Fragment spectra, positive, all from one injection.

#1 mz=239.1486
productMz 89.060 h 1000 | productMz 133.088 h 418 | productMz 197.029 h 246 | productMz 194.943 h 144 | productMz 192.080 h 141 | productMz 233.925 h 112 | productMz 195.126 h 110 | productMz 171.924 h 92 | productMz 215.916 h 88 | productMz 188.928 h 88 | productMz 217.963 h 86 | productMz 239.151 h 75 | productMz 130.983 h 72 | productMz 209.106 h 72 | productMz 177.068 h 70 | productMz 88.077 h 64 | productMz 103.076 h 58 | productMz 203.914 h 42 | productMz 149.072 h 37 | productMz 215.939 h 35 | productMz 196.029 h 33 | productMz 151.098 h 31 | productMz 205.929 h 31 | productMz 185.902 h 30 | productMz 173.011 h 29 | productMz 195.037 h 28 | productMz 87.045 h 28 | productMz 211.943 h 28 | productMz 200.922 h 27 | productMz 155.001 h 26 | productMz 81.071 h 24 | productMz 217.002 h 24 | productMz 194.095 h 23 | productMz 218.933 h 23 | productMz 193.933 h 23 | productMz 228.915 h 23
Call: Ion C10H23O6+, likely [M+H]+ of C10H22O6; structure open. Retention time: 0.9 min.
Assigned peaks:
  239.151 C10H23O6+ (precursor)
  103.076 C5H11O2+ (C5H12O4 lost)
  89.060 C4H9O2+ (C6H14O4 lost)
Possible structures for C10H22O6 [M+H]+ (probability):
  pentaethylene glycol, OCCOCCOCCOCCOCCO (0.43)
  something else (0.57)

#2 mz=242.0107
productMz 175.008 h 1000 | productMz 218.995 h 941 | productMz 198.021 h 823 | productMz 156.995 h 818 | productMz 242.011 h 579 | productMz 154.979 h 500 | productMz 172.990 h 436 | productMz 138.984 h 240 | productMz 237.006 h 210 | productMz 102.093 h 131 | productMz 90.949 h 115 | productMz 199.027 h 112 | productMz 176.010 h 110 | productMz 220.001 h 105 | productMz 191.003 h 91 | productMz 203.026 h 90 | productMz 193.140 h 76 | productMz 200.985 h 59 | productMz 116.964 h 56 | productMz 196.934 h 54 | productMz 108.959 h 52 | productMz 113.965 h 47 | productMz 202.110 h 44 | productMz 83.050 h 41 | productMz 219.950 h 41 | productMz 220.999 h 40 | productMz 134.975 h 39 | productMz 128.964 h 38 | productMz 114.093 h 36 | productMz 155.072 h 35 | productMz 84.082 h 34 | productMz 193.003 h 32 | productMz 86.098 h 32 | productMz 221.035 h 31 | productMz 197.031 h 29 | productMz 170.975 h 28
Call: Probably not a sample metabolite as such: iron adduct ion, FeC8H12NO4+. Retention time: 0.9 min.

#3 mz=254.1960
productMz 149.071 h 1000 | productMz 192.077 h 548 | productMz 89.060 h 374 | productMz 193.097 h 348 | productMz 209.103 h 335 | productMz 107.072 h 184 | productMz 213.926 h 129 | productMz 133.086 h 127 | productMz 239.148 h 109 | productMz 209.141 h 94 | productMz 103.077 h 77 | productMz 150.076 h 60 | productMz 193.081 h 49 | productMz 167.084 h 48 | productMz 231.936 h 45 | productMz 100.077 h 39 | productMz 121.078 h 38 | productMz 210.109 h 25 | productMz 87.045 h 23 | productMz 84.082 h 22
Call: Best ion formula, uncertain: C11H28NO5+. This scan alone may not settle the call. Some main peaks are unassigned, so the spectrum may be mixed. Retention time: 0.9 min.

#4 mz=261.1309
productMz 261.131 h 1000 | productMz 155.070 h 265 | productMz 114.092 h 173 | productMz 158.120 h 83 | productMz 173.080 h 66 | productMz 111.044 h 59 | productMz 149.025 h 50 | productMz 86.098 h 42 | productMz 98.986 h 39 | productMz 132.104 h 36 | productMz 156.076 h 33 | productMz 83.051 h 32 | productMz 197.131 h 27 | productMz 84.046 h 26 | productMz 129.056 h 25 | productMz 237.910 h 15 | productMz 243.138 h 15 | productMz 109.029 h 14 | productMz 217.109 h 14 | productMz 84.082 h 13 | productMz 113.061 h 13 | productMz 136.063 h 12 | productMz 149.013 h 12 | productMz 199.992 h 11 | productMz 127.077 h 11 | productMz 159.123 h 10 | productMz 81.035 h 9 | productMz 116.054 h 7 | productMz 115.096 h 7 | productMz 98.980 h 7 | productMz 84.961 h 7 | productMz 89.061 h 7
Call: By mass alone: 83.051 C5H7O+. Formula: undetermined. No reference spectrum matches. Retention time: 0.9 min.

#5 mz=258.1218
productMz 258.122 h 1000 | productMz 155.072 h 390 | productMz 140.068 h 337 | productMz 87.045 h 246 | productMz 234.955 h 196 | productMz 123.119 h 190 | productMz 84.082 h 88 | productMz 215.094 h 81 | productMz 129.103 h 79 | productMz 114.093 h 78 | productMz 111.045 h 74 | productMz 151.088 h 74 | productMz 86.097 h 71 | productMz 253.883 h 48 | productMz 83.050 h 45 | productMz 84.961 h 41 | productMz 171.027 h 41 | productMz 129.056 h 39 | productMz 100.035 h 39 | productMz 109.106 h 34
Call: Ion C12H17N3NaO2+, likely [M+Na]+ of C12H17N3O2; structure open. Another ion of the same compound would help confirm this. Retention time: 1.0 min.
Assigned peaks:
  258.122 C12H17N3NaO2+ (precursor)
  151.088 C8H11N2O+ (C4H6NNaO lost)
  140.068 C5H11NNaO2+ (C7H6N2 lost)
  129.103 C6H13N2O+ (C6H4NNaO lost)
  114.093 C6H12NO+ (C6H5N2NaO lost)
  111.045 C6H7O2+ (C6H10N3Na lost)
  87.045 C4H7O2+ (C8H10N3Na lost)
  86.097 C5H12N+ (C7H5N2NaO2 lost)
  84.082 C5H10N+ (C7H7N2NaO2 lost)
  83.050 C5H7O+ (C7H10N3NaO lost)

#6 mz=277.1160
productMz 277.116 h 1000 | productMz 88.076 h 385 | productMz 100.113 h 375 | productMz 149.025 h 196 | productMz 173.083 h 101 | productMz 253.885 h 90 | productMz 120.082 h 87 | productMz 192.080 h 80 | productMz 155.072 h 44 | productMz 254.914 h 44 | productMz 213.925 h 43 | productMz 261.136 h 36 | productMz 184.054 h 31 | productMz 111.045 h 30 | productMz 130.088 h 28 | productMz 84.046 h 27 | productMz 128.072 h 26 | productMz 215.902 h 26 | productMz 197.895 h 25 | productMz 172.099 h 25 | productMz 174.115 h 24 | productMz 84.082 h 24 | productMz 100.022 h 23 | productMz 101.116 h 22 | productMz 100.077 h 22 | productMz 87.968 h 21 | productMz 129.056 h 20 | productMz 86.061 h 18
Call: Ion C12H18N2NaO4+, likely [M+Na]+ of C12H18N2O4; structure open. Likely class: Benzene and substituted derivatives. Another ion of the same compound would help confirm this. Retention time: 1.0 min.
Assigned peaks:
  277.116 C12H18N2NaO4+ (precursor)
  149.025 C8H5O3+ (C4H13N2NaO lost)
  130.088 C6H12NO2+ (C6H6NNaO2 lost)
  129.056 C6H9O3+ (C6H9N2NaO lost)
  128.072 C6H10NO2+ (C6H8NNaO2 lost)
  120.082 C8H10N+ (C4H8NNaO4 lost)
  111.045 C6H7O2+ (C6H11N2NaO2 lost)
  100.113 C6H14N+ (C6H4NNaO4 lost)
  100.077 C5H10NO+ (C7H8NNaO3 lost)
  88.076 C4H10NO+ (C8H8NNaO3 lost)
  86.061 C4H8NO+ (C8H10NNaO3 lost)
  84.082 C5H10N+ (C7H8NNaO4 lost)
  84.046 C4H6NO+ (C8H12NNaO3 lost)

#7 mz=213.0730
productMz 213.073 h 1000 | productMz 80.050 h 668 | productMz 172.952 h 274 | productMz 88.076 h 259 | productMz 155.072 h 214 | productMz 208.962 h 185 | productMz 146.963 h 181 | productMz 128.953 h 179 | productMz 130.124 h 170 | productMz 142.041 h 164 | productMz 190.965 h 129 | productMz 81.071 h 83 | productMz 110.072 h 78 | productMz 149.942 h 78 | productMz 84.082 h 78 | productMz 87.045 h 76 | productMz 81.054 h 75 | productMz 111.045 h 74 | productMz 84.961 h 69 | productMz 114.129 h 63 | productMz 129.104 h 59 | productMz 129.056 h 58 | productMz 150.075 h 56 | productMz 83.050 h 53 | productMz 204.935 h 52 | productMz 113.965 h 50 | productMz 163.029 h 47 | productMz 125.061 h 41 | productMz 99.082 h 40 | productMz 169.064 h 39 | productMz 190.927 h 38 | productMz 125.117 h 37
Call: By mass alone: 99.082 C6H11O+, 87.045 C4H7O2+, 83.050 C5H7O+, 81.071 C6H9+. Formula: undetermined. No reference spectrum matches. Retention time: 0.7 min.

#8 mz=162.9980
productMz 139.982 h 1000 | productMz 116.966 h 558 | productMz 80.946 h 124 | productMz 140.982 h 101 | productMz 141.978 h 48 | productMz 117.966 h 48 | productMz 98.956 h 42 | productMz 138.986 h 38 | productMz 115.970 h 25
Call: Likely inorganic or metal-containing ion. Retention time: 0.9 min.

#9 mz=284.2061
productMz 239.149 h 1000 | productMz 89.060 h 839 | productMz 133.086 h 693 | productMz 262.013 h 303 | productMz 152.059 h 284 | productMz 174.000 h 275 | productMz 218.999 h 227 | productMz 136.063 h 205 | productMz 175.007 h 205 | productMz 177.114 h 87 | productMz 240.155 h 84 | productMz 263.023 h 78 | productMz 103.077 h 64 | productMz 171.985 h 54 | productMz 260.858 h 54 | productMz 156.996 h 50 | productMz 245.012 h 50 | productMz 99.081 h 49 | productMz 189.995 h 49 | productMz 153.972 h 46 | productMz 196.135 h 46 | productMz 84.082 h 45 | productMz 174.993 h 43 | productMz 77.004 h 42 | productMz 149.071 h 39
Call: Ion C12H30NO6+, likely [M+NH4]+ of C12H26O6; structure open. Likely class: Organooxygen compounds. This scan alone may not settle the call. Retention time: 0.9 min.
Assigned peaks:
  239.149 C10H23O6+ (C2H7N lost)
  103.077 C5H11O2+ (C7H19NO4 lost)
  99.081 C6H11O+ (C6H19NO5 lost)
  89.060 C4H9O2+ (C8H21NO4 lost)
Possible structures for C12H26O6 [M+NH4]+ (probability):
  3,6,9,12,15-Pentaoxaheptadecan-1-ol, CCOCCOCCOCCOCCOCCO (0.49)
  something else (0.51)

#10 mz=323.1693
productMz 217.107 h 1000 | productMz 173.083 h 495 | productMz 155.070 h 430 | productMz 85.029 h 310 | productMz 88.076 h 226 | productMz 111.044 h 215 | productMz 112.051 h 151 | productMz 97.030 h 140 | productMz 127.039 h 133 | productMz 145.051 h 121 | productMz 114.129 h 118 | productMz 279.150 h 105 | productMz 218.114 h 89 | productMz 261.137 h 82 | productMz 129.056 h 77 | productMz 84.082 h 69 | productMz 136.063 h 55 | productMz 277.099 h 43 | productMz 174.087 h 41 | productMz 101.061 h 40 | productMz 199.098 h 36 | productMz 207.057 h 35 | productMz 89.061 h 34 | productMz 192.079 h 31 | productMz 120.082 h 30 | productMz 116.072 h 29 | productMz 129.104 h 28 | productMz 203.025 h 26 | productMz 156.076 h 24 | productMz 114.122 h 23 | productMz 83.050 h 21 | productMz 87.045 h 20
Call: Tentatively bis[2-(2-hydroxyethoxy)ethyl] hexanedioate, O=C(CCCCC(=O)OCCOCCO)OCCOCCO (C14H26O8, [M+H]+). Likely class: Fatty Acyls. Retention time: 0.7 min.
Assigned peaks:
  217.107 C10H17O5+ (C4H10O3 lost)
  129.056 C6H9O3+ (C8H18O5 lost)
  127.039 C6H7O3+ (C8H20O5 lost)
  111.044 C6H7O2+
  101.061 C5H9O2+
  97.030 C5H5O2+
  85.029 C4H5O2+
Possible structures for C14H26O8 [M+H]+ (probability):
  bis[2-(2-hydroxyethoxy)ethyl] hexanedioate, O=C(CCCCC(=O)OCCOCCO)OCCOCCO (0.53)
  something else (0.47)

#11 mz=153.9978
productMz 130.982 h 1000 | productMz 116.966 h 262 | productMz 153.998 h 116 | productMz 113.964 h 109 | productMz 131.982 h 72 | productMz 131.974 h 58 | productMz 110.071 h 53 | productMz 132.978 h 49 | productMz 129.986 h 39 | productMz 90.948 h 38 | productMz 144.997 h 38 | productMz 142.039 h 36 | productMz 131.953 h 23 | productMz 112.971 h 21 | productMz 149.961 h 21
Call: Likely inorganic or metal-containing ion. Retention time: 0.8 min.

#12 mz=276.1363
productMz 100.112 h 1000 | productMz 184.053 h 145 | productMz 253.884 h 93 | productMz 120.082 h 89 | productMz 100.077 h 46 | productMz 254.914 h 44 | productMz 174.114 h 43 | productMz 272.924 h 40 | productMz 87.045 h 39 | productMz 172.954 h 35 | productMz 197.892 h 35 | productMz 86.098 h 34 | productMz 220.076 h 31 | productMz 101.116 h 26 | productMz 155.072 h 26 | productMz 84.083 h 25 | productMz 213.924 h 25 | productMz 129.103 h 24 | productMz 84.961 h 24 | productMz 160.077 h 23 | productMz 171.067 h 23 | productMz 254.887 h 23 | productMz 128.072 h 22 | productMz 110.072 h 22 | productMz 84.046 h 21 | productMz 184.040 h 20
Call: Best ion formula, uncertain: C14H18N3O3+. The call may need more than this one scan. Retention time: 1.0 min.
Assigned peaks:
  120.082 C8H10N+ (C6H8N2O3 lost)
  100.112 C6H14N+ (C8H4N2O3 lost)
  100.077 C5H10NO+ (C9H8N2O2 lost)

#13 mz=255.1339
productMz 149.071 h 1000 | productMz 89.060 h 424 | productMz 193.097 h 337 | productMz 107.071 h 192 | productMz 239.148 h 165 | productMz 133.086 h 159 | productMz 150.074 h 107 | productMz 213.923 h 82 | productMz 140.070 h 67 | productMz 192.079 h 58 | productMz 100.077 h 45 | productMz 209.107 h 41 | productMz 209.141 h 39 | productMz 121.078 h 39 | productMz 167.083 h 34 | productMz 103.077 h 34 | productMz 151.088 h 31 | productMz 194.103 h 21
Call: Ion C12H19N2O4+, likely [M+H]+ of C12H18N2O4; structure open. Likely class: Benzene and substituted derivatives. Retention time: 1.0 min.
Assigned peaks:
  193.097 C10H13N2O2+ (C2H6O2 lost)
  149.071 C8H9N2O+ (C4H10O3 lost)
  140.070 C7H10NO2+ (C5H9NO2 lost)
  107.071 C4H11O3+ (C8H8N2O lost)
  100.077 C5H10NO+ (C7H9NO3 lost)
  89.060 C4H9O2+ (C8H10N2O2 lost)
Possible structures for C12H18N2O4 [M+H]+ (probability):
  Cc1ccc(NC(=O)OCCOCCO)cc1N (0.18)
  Cc1ccc(N)cc1NC(=O)OCCOCCO (0.13)
  something else (0.69)

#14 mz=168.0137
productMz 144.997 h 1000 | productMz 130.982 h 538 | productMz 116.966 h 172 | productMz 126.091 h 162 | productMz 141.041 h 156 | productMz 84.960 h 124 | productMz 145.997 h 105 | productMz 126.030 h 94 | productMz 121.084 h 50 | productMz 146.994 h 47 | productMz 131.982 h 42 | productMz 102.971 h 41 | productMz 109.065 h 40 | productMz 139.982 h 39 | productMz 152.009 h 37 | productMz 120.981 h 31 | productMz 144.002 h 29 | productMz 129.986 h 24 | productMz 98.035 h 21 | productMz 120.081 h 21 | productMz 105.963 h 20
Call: Likely inorganic or metal-containing ion. This scan alone may not settle the call. Retention time: 0.7 min.

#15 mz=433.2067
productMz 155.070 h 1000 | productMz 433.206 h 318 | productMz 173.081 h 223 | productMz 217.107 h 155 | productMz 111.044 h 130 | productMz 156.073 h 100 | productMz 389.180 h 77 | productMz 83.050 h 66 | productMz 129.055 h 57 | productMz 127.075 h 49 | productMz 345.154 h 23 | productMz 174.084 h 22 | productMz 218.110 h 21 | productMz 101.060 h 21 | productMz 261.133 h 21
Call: Tentatively 1,4,7,14,17,20-hexaoxacyclohexacosane-8,13,21,26-tetrone, O=C1CCCCC(=O)OCCOCCOC(=O)CCCCC(=O)OCCOCCO1 (C20H32O10, [M+H]+). Likely class: Carboxylic acids and derivatives. Retention time: 0.7 min.
Assigned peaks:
  433.206 C20H33O10+ (precursor)
  389.180 C18H29O9+ (C2H4O lost)
  217.107 C10H17O5+
  129.055 C6H9O3+
  127.075 C7H11O2+
  111.044 C6H7O2+
  83.050 C5H7O+
Possible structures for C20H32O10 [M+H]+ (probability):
  1,4,7,14,17,20-hexaoxacyclohexacosane-8,13,21,26-tetrone, O=C1CCCCC(=O)OCCOCCOC(=O)CCCCC(=O)OCCOCCO1 (0.67)
  something else (0.33)

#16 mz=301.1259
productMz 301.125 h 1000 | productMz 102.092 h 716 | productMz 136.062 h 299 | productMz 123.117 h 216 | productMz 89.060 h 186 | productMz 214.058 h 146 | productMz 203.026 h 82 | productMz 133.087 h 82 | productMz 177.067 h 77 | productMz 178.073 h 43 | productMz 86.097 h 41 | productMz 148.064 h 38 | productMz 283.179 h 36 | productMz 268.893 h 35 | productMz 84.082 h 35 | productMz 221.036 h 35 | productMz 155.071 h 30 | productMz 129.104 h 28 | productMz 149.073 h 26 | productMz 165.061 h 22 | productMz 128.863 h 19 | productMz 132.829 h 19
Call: Ion C13H18N4NaO3+, likely [M+Na]+ of C13H18N4O3; structure open. Another ion of the same compound would help confirm this. Retention time: 0.9 min.
Assigned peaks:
  301.125 C13H18N4NaO3+ (precursor)
  214.058 C9H9N3NaO2+ (C4H9NO lost)
  123.117 C9H15+ (C4H3N4NaO3 lost)
  102.092 C5H12NO+ (C8H6N3NaO2 lost)
  86.097 C5H12N+
  84.082 C5H10N+

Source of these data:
Organism: Homo sapiens
MS platform: Q Exactive
Preparation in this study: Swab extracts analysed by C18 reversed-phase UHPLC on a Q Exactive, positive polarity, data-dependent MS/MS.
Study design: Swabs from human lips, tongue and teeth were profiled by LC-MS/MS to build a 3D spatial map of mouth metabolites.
Material: mouth swab
Method: C18 RP-UHPLC, Q Exactive, positive mode
Project: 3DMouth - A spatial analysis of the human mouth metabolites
